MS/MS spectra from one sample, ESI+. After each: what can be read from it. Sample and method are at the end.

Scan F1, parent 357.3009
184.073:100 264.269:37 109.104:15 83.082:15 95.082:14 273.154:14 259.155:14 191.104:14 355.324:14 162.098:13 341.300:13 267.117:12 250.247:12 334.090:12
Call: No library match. No confident formula. RT = 9.2 min

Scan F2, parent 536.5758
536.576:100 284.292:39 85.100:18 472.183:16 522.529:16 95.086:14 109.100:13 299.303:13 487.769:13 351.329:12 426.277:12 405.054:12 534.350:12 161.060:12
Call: Tentative composition C36H74NO+. A better scan would help confirm this. Some main peaks are unassigned, so the spectrum may be mixed. RT = 9.3 min

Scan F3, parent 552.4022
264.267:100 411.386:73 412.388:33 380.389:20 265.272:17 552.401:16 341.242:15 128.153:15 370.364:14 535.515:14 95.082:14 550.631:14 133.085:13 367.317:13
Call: Tentative composition C28H59NO7P+. RT = 9.3 min

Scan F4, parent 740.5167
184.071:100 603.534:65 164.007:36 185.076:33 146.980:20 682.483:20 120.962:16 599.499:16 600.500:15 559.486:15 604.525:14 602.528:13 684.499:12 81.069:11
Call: Tentative composition C41H75NO8P+. Likely class: Glycerophospholipids. A better scan would help confirm this. Confidence 0.80. RT = 9.4 min.
Peak formulas, by exact mass: m/z 81.069 C6H9+; m/z 599.499 C39H67O4+; m/z 603.534 C39H71O4+; m/z 604.525 C38H70NO4+; m/z 682.483 C38H69NO7P+ (C3H6O lost); m/z 684.499 C38H71NO7P+ (C3H4O lost)

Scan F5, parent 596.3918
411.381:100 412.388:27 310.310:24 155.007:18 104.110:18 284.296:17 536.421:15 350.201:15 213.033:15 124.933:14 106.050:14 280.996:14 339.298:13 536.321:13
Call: Tentatively the lipid PS O-23:0 (C29H58NO9P, [M+H]+). RT = 9.4 min

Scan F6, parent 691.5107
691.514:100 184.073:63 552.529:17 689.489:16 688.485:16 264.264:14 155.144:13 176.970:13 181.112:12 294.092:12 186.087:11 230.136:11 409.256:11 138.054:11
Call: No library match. No confident formula. Fragments with one fitting formula: 155.144 C10H19O+. RT = 9.5 min

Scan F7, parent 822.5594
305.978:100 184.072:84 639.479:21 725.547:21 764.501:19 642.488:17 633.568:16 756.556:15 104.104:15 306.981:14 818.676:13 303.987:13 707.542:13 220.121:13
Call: Tentative composition C46H81NO9P+. A better scan would help confirm this. Confidence 0.71. RT = 9.7 min.
Peak formulas, by exact mass: m/z 725.547 C42H78O7P+ (C4H3NO2 lost); m/z 756.556 C42H79NO8P+ (C4H2O lost)

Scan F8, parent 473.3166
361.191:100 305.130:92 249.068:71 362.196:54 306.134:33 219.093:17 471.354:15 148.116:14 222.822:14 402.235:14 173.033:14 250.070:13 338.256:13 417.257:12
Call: Ion C29H46O3P+, likely [M+H]+ of C29H45O3P; structure open. RT = 9.7 min

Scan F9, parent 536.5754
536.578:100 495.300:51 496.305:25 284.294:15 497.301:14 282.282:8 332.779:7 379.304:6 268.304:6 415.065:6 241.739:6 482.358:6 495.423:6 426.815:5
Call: Tentative composition C36H74NO+. A better scan would help confirm this. RT = 9.8 min

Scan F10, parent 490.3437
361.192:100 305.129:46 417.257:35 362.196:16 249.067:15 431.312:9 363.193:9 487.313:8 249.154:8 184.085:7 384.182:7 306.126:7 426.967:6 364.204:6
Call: Tentative composition C31H44N3O2+. A better scan would help confirm this. Confidence 0.86. RT = 9.8 min.
Peak formulas, by exact mass: m/z 184.085 C11H10N3+; m/z 249.067 C15H9N2O2+; m/z 305.129 C19H17N2O2+; m/z 361.192 C23H25N2O2+; m/z 364.204 C22H26N3O2+

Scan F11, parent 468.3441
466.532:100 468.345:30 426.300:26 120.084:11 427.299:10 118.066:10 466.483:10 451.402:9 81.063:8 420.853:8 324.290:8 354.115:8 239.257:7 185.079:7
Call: The ion is C28H47NNaO3+. Another ion of the same compound would help confirm this. Some main peaks are unassigned, so the spectrum may be mixed. RT = 9.8 min

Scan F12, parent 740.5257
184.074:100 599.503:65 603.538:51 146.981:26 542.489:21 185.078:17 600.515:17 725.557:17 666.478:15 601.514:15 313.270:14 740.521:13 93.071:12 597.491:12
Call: Tentative composition C41H75NO8P+. Likely class: Glycerophospholipids. Confidence 0.81. RT = 9.9 min.
Peak formulas, by exact mass: m/z 93.071 C7H9+; m/z 542.489 C36H64NO2+; m/z 599.503 C39H67O4+; m/z 603.538 C39H71O4+; m/z 666.478 C38H69NO6P+ (C3H6O2 lost); m/z 740.521 C41H75NO8P+ precursor

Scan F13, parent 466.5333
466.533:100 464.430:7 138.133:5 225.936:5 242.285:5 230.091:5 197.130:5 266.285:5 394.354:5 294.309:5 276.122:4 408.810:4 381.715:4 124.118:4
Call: Tentative composition C32H68N+. A better scan would help confirm this. RT = 10.1 min

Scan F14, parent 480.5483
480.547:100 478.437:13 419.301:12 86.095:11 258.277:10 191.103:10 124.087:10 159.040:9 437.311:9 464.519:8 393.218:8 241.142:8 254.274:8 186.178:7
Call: Tentative composition C33H70N+. A better scan would help confirm this. RT = 10.1 min

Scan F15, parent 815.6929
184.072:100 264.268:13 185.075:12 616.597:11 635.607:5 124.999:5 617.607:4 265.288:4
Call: Probably SM 42:1;O2, C47H95N2O6P, as [M+H]+. A better scan would help confirm this. Confidence 0.72. RT = 10.2 min.
Peak formulas, by exact mass: m/z 264.268 C18H34N+; m/z 265.288 C19H37+; m/z 616.597 C41H78NO2+

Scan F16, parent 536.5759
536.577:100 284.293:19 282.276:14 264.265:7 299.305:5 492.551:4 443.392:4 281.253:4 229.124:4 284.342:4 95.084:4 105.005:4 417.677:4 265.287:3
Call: Tentative composition C36H74NO+. A better scan would help confirm this. RT = 10.3 min

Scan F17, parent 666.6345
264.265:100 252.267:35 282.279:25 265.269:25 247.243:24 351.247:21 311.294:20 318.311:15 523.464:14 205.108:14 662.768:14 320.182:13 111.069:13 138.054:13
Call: Tentative composition C42H84NO4+. RT = 10.3 min

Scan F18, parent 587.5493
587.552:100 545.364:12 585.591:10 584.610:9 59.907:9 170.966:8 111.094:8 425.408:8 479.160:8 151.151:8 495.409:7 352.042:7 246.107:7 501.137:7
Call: Tentative composition C36H72N2NaO2+. Another ion of the same compound would help confirm this. RT = 10.4 min

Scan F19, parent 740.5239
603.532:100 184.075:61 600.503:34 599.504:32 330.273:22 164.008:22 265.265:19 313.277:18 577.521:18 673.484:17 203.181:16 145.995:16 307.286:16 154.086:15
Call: Tentative composition C41H75NO8P+. Likely class: Glycerophospholipids. Confidence 0.74. RT = 10.4 min.
Peak formulas, by exact mass: m/z 154.086 C8H12NO2+; m/z 599.504 C39H67O4+; m/z 603.532 C39H71O4+; m/z 673.484 C37H70O8P+ (C4H5N lost)

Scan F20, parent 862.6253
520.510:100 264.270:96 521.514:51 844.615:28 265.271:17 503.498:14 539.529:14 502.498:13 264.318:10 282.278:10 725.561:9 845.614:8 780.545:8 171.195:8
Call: Ion C46H88NO13+, likely [M+H]+ of C46H87NO13; structure open. Likely class: Sphingolipids. Confidence 0.99. RT = 10.4 min.
Peak formulas, by exact mass: m/z 264.270 C18H34N+; m/z 282.278 C18H36NO+; m/z 502.498 C34H64NO+; m/z 520.510 C34H66NO2+; m/z 780.545 C40H78NO13+ (C6H10 lost); m/z 844.615 C46H86NO12+ (H2O lost)

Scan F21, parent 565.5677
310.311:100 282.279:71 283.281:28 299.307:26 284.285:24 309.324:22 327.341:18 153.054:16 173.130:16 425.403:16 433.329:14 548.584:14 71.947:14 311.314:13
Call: The ion is C36H73N2O2+. A better scan would help confirm this. RT = 10.4 min

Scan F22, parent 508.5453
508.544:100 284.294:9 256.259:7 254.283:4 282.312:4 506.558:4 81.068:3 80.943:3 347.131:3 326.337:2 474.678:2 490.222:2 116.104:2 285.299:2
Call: Tentative composition C34H70NO+. RT = 10.5 min

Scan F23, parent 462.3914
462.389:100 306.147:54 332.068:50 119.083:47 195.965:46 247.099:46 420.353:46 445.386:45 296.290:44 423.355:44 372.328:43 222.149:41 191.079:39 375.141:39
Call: Tentative composition C27H53NNaO3+. Another ion of the same compound would help confirm this. Some main peaks are unassigned, so the spectrum may be mixed. RT = 10.5 min

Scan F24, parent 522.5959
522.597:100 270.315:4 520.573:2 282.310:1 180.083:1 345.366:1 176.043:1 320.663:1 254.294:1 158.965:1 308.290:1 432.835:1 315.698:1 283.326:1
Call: Tentative composition C36H76N+. RT = 10.5 min

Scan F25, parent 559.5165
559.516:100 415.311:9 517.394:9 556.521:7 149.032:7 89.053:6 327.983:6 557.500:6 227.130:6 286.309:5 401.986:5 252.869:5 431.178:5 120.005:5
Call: Tentative composition C34H68N2NaO2+. Another ion of the same compound would help confirm this. RT = 10.5 min

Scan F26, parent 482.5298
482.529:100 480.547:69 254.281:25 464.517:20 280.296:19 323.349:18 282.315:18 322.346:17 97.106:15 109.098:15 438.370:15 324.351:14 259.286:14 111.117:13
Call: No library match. No confident formula. Mass differences fit H2O to 464.517. Fragments with one fitting formula: 111.117 C8H15+. RT = 10.6 min

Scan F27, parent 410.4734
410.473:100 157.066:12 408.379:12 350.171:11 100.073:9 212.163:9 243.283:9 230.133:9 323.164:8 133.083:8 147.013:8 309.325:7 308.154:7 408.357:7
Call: Tentative composition C28H60N+. A better scan would help confirm this. RT = 10.6 min

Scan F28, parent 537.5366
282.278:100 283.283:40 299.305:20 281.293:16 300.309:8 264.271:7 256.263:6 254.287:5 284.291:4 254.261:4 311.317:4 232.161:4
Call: Tentatively N-[2-(hexadecanoylamino)ethyl]hexadecanamide, CCCCCCCCCCCCCCCC(=O)NCCNC(=O)CCCCCCCCCCCCCCC or a related isomer (C34H68N2O2, [M+H]+). Likely class: Fatty Acyls. Confidence 0.63. RT = 10.6 min.
Structure candidates for C34H68N2O2 [M+H]+, most likely first: N-[2-(hexadecanoylamino)ethyl]hexadecanamide, CCCCCCCCCCCCCCCC(=O)NCCNC(=O)CCCCCCCCCCCCCCC: 0.63; something else: 0.37
Peak formulas, by exact mass: m/z 256.263 C16H34NO+; m/z 281.293 C18H37N2+; m/z 282.278 C18H36NO+; m/z 284.291 C18H38NO+; m/z 299.305 C18H39N2O+

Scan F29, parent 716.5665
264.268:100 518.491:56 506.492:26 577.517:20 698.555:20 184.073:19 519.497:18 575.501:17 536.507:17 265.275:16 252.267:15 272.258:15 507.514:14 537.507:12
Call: Ion C40H78NO9+, likely [M+H]+ of C40H77NO9; structure open. Likely class: Sphingolipids. Confidence 0.99. RT = 10.6 min.
Peak formulas, by exact mass: m/z 252.267 C17H34N+; m/z 264.268 C18H34N+; m/z 272.258 C16H34NO2+; m/z 506.492 C33H64NO2+; m/z 507.514 C34H67O2+; m/z 518.491 C34H64NO2+; m/z 575.501 C37H67O4+; m/z 577.517 C37H69O4+; m/z 698.555 C40H76NO8+ (H2O lost)

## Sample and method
Study organism: Homo sapiens
Instrument: maXis
Preparation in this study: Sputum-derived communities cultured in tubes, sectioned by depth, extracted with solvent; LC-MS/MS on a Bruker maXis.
Material: sputum culture section
Treatment: tobramycin
Data set: 3D WinCF Tubes
Tags: cystic fibrosis
